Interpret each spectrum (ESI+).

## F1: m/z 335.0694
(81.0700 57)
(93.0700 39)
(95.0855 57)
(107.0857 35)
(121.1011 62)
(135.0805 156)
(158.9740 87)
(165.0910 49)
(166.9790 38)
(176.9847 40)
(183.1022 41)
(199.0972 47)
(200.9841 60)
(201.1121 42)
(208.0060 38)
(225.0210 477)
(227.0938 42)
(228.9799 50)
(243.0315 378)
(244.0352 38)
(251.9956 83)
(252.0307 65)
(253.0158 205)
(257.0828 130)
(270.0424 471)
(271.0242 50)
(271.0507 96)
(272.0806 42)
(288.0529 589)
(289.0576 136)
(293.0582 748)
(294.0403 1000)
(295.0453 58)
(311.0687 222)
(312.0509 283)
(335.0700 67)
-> Neutral losses: C2H2O to 293.0582. Low-mass fragments fit 135.0805 C9H11O+, 95.0855 C7H11+, 81.0700 C6H9+. Formula: undetermined. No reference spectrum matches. It comes off at 2.0 min.

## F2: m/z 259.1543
(57.0702 80) (C4H9+)
(67.0544 124) (C5H7+)
(79.0543 93) (C6H7+)
(81.0699 370) (C6H9+)
(93.0699 137) (C7H9+)
(95.0491 102) (C6H7O+)
(95.0856 133) (C7H11+)
(97.0649 84) (C6H9O+)
(109.0649 93) (C7H9O+)
(113.0597 93) (C6H9O2+)
(121.1012 534)
(123.1168 167) (C9H15+)
(125.0598 86) (C7H9O2+)
(129.0547 87) (C6H9O3+)
(131.0856 81) (C10H11+)
(137.0598 91) (C8H9O2+)
(137.0962 91) (C9H13O+)
(139.1118 121) (C9H15O+)
(149.0961 213) (C10H13O+)
(163.0753 87) (C10H11O2+)
(165.0896 100)
(167.1067 620) (C10H15O2+)
(177.0911 223) (C11H13O2+)
(181.0858 174) (C10H13O3+)
(183.1016 176) (C10H15O3+)
(185.1173 1000) (C10H17O3+)
(195.1009 134) (C11H15O3+)
(205.0860 256)
(213.0914 116)
(219.0806 96)
(223.0965 331)
(228.0825 84)
(231.0652 292)
(241.0852 78)
(241.1073 182)
(241.1434 293) (C13H21O4+)
-> Tentative composition C13H23O5+. It comes off at 2.0 min.

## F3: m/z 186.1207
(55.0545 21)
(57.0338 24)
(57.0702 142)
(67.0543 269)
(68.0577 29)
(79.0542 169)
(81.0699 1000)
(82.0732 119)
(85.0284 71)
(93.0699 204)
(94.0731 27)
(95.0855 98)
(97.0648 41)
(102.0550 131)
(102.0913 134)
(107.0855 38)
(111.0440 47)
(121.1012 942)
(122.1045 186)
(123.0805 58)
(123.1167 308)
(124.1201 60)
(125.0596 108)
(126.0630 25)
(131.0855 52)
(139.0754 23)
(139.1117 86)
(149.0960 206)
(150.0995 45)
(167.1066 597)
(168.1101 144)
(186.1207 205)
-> Ion C10H17O3+, likely [M+H]+ of C10H16O3; structure open. The selected precursor is its M+1 isotope peak. It comes off at 2.0 min.

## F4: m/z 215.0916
(57.0702 106) (C4H9+)
(69.0336 105) (C4H5O+)
(79.0542 113) (C6H7+)
(81.0699 99) (C6H9+)
(85.0284 80) (C4H5O2+)
(86.0964 93)
(93.0699 91) (C7H9+)
(95.0491 125) (C6H7O+)
(95.0855 172) (C7H11+)
(97.0648 95) (C6H9O+)
(105.0699 92) (C8H9+)
(107.0491 443) (C7H7O+)
(107.0855 141) (C8H11+)
(109.0648 155) (C7H9O+)
(111.0441 83) (C6H7O2+)
(111.0804 98) (C7H11O+)
(123.0804 180) (C8H11O+)
(133.0648 133) (C9H9O+)
(135.0805 145) (C9H11O+)
(137.0599 91) (C8H9O2+)
(137.0961 195) (C9H13O+)
(139.0745 93) (C8H11O2+)
(151.0753 242) (C9H11O2+)
(153.0909 120) (C9H13O2+)
(155.0703 198) (C8H11O3+)
(161.0597 76) (C10H9O2+)
(169.0859 83) (C9H13O3+)
(172.0968 1000)
(173.1004 154)
(179.0704 192) (C10H11O3+)
(179.1065 202)
(181.0858 114)
(197.0809 376) (C10H13O4+)
(197.1172 94)
(199.0965 224)
(215.0916 284) (C10H15O5+ (precursor))
-> Ion C10H15O5+, likely [M+H]+ of C10H14O5; structure open. It comes off at 2.1 min.

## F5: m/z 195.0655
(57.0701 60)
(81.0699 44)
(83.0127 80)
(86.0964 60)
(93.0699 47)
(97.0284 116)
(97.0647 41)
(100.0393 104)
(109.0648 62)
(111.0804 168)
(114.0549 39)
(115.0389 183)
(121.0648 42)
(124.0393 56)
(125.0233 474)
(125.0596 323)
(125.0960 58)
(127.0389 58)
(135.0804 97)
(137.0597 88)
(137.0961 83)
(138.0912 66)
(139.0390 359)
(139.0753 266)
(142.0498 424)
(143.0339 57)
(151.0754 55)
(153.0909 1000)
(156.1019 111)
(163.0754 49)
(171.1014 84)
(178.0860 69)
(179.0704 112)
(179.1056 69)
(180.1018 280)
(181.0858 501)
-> Ion C10H11O4+, likely [M+H]+ of C10H10O4; structure open. Some main peaks are unassigned, so the spectrum may be mixed. It comes off at 2.1 min.

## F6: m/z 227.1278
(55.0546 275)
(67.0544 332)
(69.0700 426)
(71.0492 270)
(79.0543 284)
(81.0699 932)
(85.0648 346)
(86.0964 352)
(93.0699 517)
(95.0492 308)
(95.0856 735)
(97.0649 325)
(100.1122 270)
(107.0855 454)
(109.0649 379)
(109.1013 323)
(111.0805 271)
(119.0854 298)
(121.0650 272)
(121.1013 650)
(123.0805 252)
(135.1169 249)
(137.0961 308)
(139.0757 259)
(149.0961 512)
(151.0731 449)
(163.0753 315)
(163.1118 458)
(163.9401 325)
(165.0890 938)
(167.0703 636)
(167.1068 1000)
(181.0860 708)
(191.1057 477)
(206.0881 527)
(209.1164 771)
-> Neutral losses: H2O to 209.1164, C2H4O2 to 167.1068, C5H8O4 to 95.0856, C6H10O4 to 81.0699. Low-mass fragments fit 167.1068 C10H15O2+, 167.0703 C9H11O3+, 163.1118 C11H15O+, 149.0961 C10H13O+, 139.0757 C8H11O2+, 137.0961 C9H13O+, 135.1169 C10H15+, 123.0805 C8H11O+, 121.0650 C8H9O+, 119.0854 C9H11+, 111.0805 C7H11O+, 109.1013 C8H13+, 109.0649 C7H9O+, 107.0855 C8H11+, 97.0649 C6H9O+, 95.0856 C7H11+, 95.0492 C6H7O+, 93.0699 C7H9+, 86.0964 C5H12N+, 85.0648 C5H9O+, 81.0699 C6H9+, 79.0543 C6H7+, 71.0492 C4H7O+, 69.0700 C5H9+, 67.0544 C5H7+, 55.0546 C4H7+. Commonly read as 86.0964 (leucine or isoleucine immonium), though other structures fit. Formula: undetermined. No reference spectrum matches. It comes off at 2.1 min.

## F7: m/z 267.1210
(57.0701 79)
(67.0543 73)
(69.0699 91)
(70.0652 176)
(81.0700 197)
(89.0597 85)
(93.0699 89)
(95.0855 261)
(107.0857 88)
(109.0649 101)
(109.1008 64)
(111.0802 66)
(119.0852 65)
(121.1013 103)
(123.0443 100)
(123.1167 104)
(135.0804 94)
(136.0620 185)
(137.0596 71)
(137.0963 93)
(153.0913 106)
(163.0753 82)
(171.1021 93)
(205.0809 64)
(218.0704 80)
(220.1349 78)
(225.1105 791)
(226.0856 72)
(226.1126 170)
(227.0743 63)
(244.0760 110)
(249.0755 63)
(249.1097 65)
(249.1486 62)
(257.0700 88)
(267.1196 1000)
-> Neutral losses: C2H2O to 225.1105. Low-mass fragments fit 171.1021 C9H15O3+, 153.0913 C9H13O2+, 137.0963 C9H13O+, 136.0620 C5H6N5+, 135.0804 C9H11O+, 123.1167 C9H15+, 123.0443 C7H7O2+, 119.0852 C9H11+, 111.0802 C7H11O+, 109.1008 C8H13+, 109.0649 C7H9O+, 107.0857 C8H11+, 95.0855 C7H11+, 93.0699 C7H9+, 89.0597 C4H9O2+, 81.0700 C6H9+, 70.0652 C4H8N+, 69.0699 C5H9+, 67.0543 C5H7+, 57.0701 C4H9+. Commonly read as 136.0620 (protonated adenine), 70.0652 (proline immonium), though other structures fit. Formula: undetermined. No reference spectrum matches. It comes off at 2.1 min.

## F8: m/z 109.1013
(53.0390 298) (C4H5+)
(55.0545 55) (C4H7+)
(65.0389 29)
(67.0544 862) (C5H7+)
(68.0578 24)
(69.0700 22)
(77.9988 76)
(79.0542 135) (C6H7+)
(81.0335 443)
(81.0699 389) (C6H9+)
(82.0368 23)
(82.0652 42)
(82.0729 21)
(86.0064 81)
(87.0041 1000)
(91.0543 23)
(92.0495 38)
(96.0093 122)
(107.0855 28)
(109.1012 864) (C8H13+ (precursor))
-> Ion formula C8H13+; adduct and structure open. It comes off at 2.1 min.

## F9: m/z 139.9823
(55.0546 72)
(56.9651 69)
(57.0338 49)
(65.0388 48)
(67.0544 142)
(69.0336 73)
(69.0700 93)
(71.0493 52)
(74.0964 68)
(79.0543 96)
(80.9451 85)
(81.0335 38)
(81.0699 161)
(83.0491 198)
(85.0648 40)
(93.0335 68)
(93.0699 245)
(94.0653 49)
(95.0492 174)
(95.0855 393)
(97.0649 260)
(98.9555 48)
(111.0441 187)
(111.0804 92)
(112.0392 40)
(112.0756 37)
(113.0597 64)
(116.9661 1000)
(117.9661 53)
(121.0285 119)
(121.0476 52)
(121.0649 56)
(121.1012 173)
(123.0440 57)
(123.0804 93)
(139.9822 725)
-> Formula: undetermined. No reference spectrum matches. It comes off at 2.1 min.

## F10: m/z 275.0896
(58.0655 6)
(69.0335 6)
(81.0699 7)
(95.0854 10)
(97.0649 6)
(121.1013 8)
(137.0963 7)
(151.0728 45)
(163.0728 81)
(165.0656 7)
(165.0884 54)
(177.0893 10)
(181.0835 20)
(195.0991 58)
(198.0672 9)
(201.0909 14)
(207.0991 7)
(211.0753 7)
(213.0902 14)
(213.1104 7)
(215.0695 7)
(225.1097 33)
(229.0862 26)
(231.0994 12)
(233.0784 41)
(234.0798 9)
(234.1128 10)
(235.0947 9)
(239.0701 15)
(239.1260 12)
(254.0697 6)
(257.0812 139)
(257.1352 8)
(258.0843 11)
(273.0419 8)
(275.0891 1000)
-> Tentative composition C13H16NaO5+. Another ion of the same compound would help confirm this. It comes off at 2.1 min.

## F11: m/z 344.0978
(81.0336 547) (C5H5O+)
(81.0699 74) (C6H9+)
(89.0598 53) (C4H9O2+)
(95.0493 66) (C6H7O+)
(95.0856 54) (C7H11+)
(99.0440 45) (C5H7O2+)
(105.0335 91) (C7H5O+)
(109.0285 354) (C6H5O2+)
(109.1014 98) (C8H13+)
(121.1011 57)
(123.0441 46) (C7H7O2+)
(127.0391 268) (C6H7O3+)
(136.0622 79)
(137.0235 234) (C7H5O3+)
(137.0963 41) (C9H13O+)
(155.0340 1000) (C7H7O4+)
(156.0376 53)
(163.0753 198) (C10H11O2+)
(165.0914 46) (C10H13O2+)
(173.0447 188) (C7H9O5+)
(183.1019 46) (C10H15O3+)
(219.0783 137)
(220.0860 56)
(234.0989 53)
(244.0950 46)
(245.0756 74)
(246.0833 126)
(257.0697 61)
(261.0235 45) (C9H9O9+)
(263.0557 51) (C13H11O6+)
(273.0423 50)
(275.0813 100)
(302.0402 80)
(303.0456 41)
(320.0586 81)
(344.0972 146) (C14H18NO9+ (precursor))
-> Ion C14H18NO9+, likely [M+NH4]+ of C14H14O9; structure open. It comes off at 2.2 min.

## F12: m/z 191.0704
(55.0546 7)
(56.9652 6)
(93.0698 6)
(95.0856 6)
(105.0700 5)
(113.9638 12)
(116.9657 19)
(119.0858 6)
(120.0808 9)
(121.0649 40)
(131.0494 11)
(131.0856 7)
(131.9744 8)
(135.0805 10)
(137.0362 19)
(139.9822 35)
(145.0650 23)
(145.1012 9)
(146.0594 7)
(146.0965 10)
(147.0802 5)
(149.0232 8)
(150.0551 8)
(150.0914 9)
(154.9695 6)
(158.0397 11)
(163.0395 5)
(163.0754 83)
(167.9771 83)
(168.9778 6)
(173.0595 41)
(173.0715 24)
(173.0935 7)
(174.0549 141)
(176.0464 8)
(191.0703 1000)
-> Ion formula C11H11O3+; adduct and structure open. Possibly formed in the source. It comes off at 2.2 min.

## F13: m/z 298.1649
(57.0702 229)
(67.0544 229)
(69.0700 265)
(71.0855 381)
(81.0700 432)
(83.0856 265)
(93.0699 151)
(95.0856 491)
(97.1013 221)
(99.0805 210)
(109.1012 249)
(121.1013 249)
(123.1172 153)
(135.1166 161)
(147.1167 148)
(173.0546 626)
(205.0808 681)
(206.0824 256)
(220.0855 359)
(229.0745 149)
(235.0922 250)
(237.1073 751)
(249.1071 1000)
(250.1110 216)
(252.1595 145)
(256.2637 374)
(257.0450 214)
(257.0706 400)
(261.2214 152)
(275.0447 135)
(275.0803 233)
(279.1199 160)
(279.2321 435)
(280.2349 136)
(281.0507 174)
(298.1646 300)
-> Ion formula C15H24NO5+; adduct and structure open. A better scan would help confirm this. Some main peaks are unassigned, so the spectrum may be mixed. It comes off at 2.2 min.

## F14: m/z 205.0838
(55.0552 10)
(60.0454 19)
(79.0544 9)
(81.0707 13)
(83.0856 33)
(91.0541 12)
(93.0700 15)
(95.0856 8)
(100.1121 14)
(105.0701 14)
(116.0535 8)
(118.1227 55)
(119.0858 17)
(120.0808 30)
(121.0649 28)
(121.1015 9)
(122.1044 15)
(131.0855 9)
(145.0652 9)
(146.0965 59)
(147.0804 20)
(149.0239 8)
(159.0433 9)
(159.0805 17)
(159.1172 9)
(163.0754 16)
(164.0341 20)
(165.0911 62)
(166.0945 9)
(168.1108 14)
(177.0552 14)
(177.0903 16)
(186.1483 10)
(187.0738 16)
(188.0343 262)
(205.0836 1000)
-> Low-mass fragments fit 165.0911 C10H13O2+, 121.0649 C8H9O+, 119.0858 C9H11+, 105.0701 C8H9+, 100.1121 C6H14N+, 93.0700 C7H9+, 83.0856 C6H11+. Formula: undetermined. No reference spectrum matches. It comes off at 2.2 min.

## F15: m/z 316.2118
(62.0603 59) (C2H8NO+)
(81.0699 49) (C6H9+)
(84.0809 25)
(102.0914 1000) (C5H12NO+)
(103.0947 27)
(115.0390 42) (C5H7O3+)
(123.1169 235) (C9H15+)
(128.1070 39)
(184.1698 23)
(216.1230 26)
(220.0858 25)
(275.0891 448)
(276.0923 46)
(316.2117 762) (C16H30NO5+ (precursor))
-> Ion C16H30NO5+, likely [M+H]+ of C16H29NO5; structure open. It comes off at 2.2 min.
Structure candidates for C16H29NO5 [M+H]+, most likely first: COC(=O)CCC(=O)OCCN1C(C)(C)CC(O)CC1(C)C, p=0.11; CC1(C)CC(OC(=O)CCCC(=O)O)CC(C)(C)N1CCO (in silico), p=0.03; COC(=O)CCC(=O)OC1CC(C)(C)N(CCO)C(C)(C)C1 (in silico), p=0.03; something else, p=0.83

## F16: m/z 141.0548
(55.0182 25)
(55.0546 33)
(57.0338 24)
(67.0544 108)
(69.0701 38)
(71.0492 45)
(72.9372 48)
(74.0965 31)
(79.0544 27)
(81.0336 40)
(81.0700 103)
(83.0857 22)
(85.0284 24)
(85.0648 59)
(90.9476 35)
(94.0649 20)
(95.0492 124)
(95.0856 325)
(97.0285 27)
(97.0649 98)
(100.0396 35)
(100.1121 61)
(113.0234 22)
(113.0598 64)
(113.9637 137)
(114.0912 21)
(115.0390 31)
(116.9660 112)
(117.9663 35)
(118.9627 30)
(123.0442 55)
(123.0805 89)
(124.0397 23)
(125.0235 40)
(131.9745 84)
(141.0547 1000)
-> Ion C7H9O3+, likely [M+H]+ of C7H8O3; structure open. It comes off at 2.2 min.

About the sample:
Organism: Alternaria
Mass spectrometer: Q Exactive
Method: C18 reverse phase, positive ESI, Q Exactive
Extract: ethyl acetate
Time: 3 weeks
Material: fungal culture extract
Project: Chemical and Genetic Fungal Diversity
